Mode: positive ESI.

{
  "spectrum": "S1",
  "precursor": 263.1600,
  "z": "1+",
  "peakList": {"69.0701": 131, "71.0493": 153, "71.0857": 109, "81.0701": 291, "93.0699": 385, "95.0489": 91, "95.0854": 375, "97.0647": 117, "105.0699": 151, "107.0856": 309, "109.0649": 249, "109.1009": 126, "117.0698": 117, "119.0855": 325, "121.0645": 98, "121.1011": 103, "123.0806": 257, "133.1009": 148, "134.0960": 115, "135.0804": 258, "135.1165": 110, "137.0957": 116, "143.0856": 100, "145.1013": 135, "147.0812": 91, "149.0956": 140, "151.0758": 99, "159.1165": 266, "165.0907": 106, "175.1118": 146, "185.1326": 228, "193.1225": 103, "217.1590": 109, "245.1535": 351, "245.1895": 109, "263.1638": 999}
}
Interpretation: Fragments with one fitting formula: 137.0957 C9H13O+, 135.1165 C10H15+, 123.0806 C8H11O+, 121.1011 C9H13+, 109.1009 C8H13+, 109.0649 C7H9O+, 107.0856 C8H11+, 97.0647 C6H9O+, 95.0854 C7H11+, 95.0489 C6H7O+, 93.0699 C7H9+, 81.0701 C6H9+, 71.0857 C5H11+, 71.0493 C4H7O+, 69.0701 C5H9+. No formula scored well. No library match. Retention time: 4.7 min.

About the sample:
Organism: Homo sapiens
Mass spectrometer: Q Exactive
Study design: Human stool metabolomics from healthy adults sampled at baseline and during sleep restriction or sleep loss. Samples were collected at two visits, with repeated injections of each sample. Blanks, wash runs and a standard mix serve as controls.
Sample metadata: treatment: sleep restriction/sleep loss; method: C18 reverse phase, positive mode, Q Exactive; extract: ethanol-water (9:1); time: visit 2; material: stool
Dataset: ONR Primary - Stool
